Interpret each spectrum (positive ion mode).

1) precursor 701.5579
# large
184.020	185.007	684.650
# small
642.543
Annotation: Best ion formula, uncertain: C39H78N2O6P+. This scan alone may not settle the call. tR 2757 s.

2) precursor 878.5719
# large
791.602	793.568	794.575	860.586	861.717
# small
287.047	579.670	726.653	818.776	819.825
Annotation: Best ion formula, uncertain: C45H85NO13P+. This ion alone may not settle the call. tR 2836 s.

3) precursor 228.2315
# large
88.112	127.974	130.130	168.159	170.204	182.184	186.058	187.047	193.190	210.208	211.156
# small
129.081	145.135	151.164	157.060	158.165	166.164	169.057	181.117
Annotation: Best ion formula, uncertain: C14H30NO+. Some main peaks are unassigned, so the spectrum may be mixed. tR 2806 s.

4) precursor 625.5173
# large
91.054 [C7H7+]	93.070 [C7H9+]	95.085 [C7H11+]	97.101 [C7H13+]	105.070 [C8H9+]	107.085 [C8H11+]	109.101 [C8H13+]	117.070 [C9H9+]	119.085 [C9H11+]	121.101 [C9H13+]	123.117 [C9H15+]	131.086 [C10H11+]	133.101 [C10H13+]	135.117 [C10H15+]	145.101 [C11H13+]	147.117 [C11H15+]	159.117 [C12H15+]	201.164 [C15H21+]	339.289 [C21H39O3+]	341.305 [C21H41O3+]	395.316 [C24H43O4+]	625.519 [precursor]
Annotation: Best ion formula, uncertain: C41H69O4+. This scan alone may not settle the call. Estimated probability 0.79. tR 2838 s.

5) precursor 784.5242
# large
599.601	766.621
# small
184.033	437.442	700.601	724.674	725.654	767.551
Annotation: Best ion formula, uncertain: C48H70N3O6+. This ion alone may not settle the call. Some main peaks are unassigned, so the spectrum may be mixed. tR 2765 s.

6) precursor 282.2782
# large
97.101 [C7H13+]	114.091 [C6H12NO+]	135.117 [C10H15+]	149.133 [C11H17+]	247.242 [C18H31+ (loss of H2O + NH3)]	265.253 [C18H33O+ (loss of NH3)]	282.280 [precursor]
# small
95.085 [C7H11+]	100.076 [C5H10NO+]	109.101 [C8H13+]	111.080 [C7H11O+]	111.117 [C8H15+]	121.101 [C9H13+]	123.117 [C9H15+]	125.096 [C8H13O+]	128.107 [C7H14NO+]	139.112 [C9H15O+]	142.123 [C8H16NO+]	156.139 [C9H18NO+]	163.148	177.164	191.180
Annotation: Tentatively the lipid FA 18:1 amide (C18H35NO, [M+H]+). Estimated probability 0.61. tR 2825 s.

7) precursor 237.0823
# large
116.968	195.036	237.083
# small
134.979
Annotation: Likely calcium adduct ion: CaC8H21O3S+. Estimated probability 0.93. tR 2784 s.

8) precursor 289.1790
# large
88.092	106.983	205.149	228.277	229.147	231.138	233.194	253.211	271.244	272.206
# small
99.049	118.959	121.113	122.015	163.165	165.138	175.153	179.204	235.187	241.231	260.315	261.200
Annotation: Best ion formula, uncertain: C18H25O3+. This scan alone may not settle the call. Some main peaks are unassigned, so the spectrum may be mixed. tR 2802 s.

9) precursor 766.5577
# large
183.950	403.347	437.197	583.475 [C38H63O4+]	625.520	707.678	748.436	749.640
# small
267.233 [C17H31O2+]	341.295	364.295	377.174	409.321	490.433	512.388	668.672	690.630	706.612	708.570	723.521	730.546
Annotation: Best ion formula, uncertain: C40H81NO10P+. Estimated probability 0.58. tR 2827 s.

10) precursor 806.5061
# large
370.174 [C18H25N3NaO4+]	588.342	806.509 [precursor]
# small
152.007 [C3H3N3NaO3+]	219.175 [C15H23O+]	241.157 [C15H22NaO+]	371.178	589.345
Annotation: [M+Na]+ of C48H69N3O6; a weak lead is CC(C)Cc1cc(Cn2c(=O)n(Cc3cc(CC(C)C)c(O)c(C(C)(C)C)c3)c(=O)n(Cc3cc(CC(C)C)c(O)c(C(C)(C)C)c3)c2=O)cc(C(C)(C)C)c1O or something close to it. Likely class: Benzene and substituted derivatives. Estimated probability 0.51. tR 2758 s.
Chance of each structure for C48H69N3O6 [M+Na]+: 0.30 Irganox 3114, CC(C)(C)c1cc(Cn2c(=O)n(Cc3cc(C(C)(C)C)c(O)c(C(C)(C)C)c3)c(=O)n(Cc3cc(C(C)(C)C)c(O)c(C(C)(C)C)c3)c2=O)cc(C(C)(C)C)c1O; 0.03 CC(C)Cc1cc(Cn2c(=O)n(Cc3cc(CC(C)C)c(O)c(C(C)(C)C)c3)c(=O)n(Cc3cc(CC(C)C)c(O)c(C(C)(C)C)c3)c2=O)cc(C(C)(C)C)c1O; 0.67 other

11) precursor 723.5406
# large
146.982 [C2H5NaO4P+]	540.475 [C34H63NNaO2+]	664.467 [C36H68NNaO6P+ (loss of C3H9N)]
Annotation: Tentatively the lipid SM 34:2;O2 (C39H77N2O6P, [M+Na]+). Estimated probability 0.55. tR 2769 s.

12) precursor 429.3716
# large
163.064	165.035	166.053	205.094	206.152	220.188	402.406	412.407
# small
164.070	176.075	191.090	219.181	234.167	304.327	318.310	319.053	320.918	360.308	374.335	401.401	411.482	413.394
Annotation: The ion is C29H49O2+. This scan alone may not settle the call. tR 2814 s.

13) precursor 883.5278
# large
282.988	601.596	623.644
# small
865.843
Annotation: The ion is C45H81NaO13P+. This scan alone may not settle the call. Some main peaks are unassigned, so the spectrum may be mixed. tR 2846 s.

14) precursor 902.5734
# large
455.290 [C24H41NO7+•]	456.316 [C21H46NO9+]	469.391 [C28H53O5+]	470.437 [C32H56NO+]	483.438	581.305	639.427 [C35H62NO7P+•]	709.094	717.749	719.677	757.381	782.222	793.502 [C44H74O10P+]	807.624 [C47H85NO9+•]	815.532	817.675	820.595 [C47H82NO10+ (loss of H3O3P)]	843.604	844.648	872.528 [C45H79NO13P+ (loss of C2H6)]	884.734	885.656
Annotation: Best ion formula, uncertain: C47H85NO13P+. This scan alone may not settle the call. Estimated probability 0.72. tR 2850 s.

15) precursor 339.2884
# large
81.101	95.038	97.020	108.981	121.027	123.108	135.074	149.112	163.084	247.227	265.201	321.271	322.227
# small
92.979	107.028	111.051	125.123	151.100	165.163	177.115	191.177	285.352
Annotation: Best ion formula, uncertain: C21H39O3+. Some main peaks are unassigned, so the spectrum may be mixed. tR 2853 s.

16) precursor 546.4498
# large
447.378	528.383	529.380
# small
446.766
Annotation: Best ion formula, uncertain: C34H60NO4+. This scan alone may not settle the call. Some main peaks are unassigned, so the spectrum may be mixed. tR 2778 s.

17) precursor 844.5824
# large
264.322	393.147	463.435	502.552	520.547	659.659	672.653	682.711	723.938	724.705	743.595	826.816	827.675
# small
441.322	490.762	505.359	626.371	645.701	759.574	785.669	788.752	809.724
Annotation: Best ion formula, uncertain: C49H83NO8P+. Some main peaks are unassigned, so the spectrum may be mixed. tR 2764 s.

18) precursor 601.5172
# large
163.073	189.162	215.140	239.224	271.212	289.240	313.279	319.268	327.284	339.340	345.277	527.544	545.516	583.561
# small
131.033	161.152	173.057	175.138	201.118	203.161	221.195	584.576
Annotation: Best ion formula, uncertain: C39H69O4+. tR 2819 s.

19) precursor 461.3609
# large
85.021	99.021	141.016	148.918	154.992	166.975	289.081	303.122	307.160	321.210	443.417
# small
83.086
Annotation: The ion is C29H49O4+. This scan alone may not settle the call. Some main peaks are unassigned, so the spectrum may be mixed. tR 2849 s.

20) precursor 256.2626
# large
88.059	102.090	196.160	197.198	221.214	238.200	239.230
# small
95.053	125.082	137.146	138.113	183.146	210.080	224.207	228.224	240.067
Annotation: Best ion formula, uncertain: C16H34NO+. Some main peaks are unassigned, so the spectrum may be mixed. tR 2786 s.

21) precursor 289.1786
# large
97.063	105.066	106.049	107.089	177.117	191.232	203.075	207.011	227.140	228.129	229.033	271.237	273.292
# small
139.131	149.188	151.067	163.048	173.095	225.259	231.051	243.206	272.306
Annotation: Best ion formula, uncertain: C18H25O3+. This scan alone may not settle the call. Some main peaks are unassigned, so the spectrum may be mixed. tR 2743 s.

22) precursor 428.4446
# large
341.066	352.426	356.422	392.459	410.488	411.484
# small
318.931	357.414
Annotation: The ion is C27H58NO2+. This scan alone may not settle the call. tR 2781 s.

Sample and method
Species: Homo sapiens
Mass spectrometer: LTQ Orbitrap Velos
Method: lipidomics, positive mode
Treatment: mock infection
Time: 12 hours
Material: Calu-3 2B4 cells
Study: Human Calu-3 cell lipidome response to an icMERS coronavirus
